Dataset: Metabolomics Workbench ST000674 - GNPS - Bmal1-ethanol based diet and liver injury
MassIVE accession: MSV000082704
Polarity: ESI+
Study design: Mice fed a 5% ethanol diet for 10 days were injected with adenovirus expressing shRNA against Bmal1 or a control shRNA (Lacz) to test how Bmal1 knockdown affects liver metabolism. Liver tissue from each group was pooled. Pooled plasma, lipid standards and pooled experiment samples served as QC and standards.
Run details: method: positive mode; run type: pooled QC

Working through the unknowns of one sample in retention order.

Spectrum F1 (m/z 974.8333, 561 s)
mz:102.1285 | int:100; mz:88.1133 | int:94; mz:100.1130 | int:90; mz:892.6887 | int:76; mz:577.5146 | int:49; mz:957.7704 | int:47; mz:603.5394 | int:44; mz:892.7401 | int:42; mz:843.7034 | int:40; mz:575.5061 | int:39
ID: Fragments with one fitting formula: 102.1285 C6H16N+, 100.1130 C6H14N+.

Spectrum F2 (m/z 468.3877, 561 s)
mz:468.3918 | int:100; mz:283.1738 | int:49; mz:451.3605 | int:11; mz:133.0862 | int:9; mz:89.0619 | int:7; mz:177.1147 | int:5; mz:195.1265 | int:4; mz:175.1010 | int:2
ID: Tentative composition C24H54NO7+. The call may need more than this one scan.

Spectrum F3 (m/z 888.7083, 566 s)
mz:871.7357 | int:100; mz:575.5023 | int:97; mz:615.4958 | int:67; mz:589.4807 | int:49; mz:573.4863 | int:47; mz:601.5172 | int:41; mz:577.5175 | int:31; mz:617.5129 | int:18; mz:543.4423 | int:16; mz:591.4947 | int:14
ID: Fragments: 575.5023 C37H67O4+, 573.4863 C37H65O4+. The ion is C57H94NO6+.

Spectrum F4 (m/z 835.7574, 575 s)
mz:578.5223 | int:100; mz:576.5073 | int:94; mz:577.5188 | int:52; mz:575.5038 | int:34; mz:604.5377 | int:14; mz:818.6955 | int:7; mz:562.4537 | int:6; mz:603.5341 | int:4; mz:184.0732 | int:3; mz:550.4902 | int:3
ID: Tentative composition C52H100NO6+. What was isolated is the M+1 isotope of that ion.

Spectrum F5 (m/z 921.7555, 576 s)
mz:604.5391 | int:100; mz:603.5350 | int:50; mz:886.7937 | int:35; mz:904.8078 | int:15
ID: Tentative composition C57H102NaO7+.

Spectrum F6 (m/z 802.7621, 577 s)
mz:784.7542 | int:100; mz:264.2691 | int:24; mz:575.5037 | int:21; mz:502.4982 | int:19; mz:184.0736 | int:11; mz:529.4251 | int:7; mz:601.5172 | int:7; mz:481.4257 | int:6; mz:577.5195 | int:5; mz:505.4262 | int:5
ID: Precursor loses H2O to 784.7542. Assigned ions: 784.7542 C52H98NO3+, 575.5037 C37H67O4+, 264.2691 C18H34N+. Tentatively CCCCCCCCC=CCCCCCCCC(=O)OCC(NC(=O)CCCCCCCCCCCCCCC)C(O)C=CCCCCCCCCCCCCC or a related isomer (C52H99NO4, [M+H]+). Confidence 0.51.
Possible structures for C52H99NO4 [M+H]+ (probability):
  0.51 CCCCCCCCC=CCCCCCCCC(=O)OCC(NC(=O)CCCCCCCCCCCCCCC)C(O)C=CCCCCCCCCCCCCC
  0.16 CCCCCCCCC=CCCCCCCCC(=O)NC(COC(=O)CCCCCCCCCCCCCCC)C(O)C=CCCCCCCCCCCCCC
  0.33 other

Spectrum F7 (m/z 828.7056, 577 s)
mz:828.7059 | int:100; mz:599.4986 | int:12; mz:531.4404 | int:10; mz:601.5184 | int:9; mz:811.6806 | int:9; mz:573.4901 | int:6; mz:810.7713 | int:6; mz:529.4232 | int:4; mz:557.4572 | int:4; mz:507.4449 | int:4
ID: Precursor loses NH3 to 811.6806. Peaks explained: 601.5184 C39H69O4+, 531.4404 C34H59O4+. The ion is C52H94NO6+. Class: Glycerolipids. Confidence 0.95.

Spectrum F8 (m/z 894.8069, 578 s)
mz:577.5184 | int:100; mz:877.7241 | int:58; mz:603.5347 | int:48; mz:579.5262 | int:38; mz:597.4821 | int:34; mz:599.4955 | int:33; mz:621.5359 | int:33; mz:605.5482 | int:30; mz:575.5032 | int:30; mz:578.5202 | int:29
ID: Tentative composition C55H108NO7+. This scan alone may not settle the call.
